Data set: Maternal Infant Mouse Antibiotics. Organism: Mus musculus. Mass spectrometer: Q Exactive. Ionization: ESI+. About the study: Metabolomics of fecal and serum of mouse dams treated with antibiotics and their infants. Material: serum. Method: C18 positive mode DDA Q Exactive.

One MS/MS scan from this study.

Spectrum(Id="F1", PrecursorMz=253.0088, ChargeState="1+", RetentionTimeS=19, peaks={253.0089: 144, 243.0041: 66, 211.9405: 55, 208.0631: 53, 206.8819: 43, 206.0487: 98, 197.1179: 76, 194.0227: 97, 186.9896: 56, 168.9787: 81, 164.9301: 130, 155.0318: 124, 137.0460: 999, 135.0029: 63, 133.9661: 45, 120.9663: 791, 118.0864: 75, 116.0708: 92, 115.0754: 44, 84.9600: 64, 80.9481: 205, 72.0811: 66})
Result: Losses from the precursor: H3PO4 to 155.0318, C5H8O4 to 120.9663.
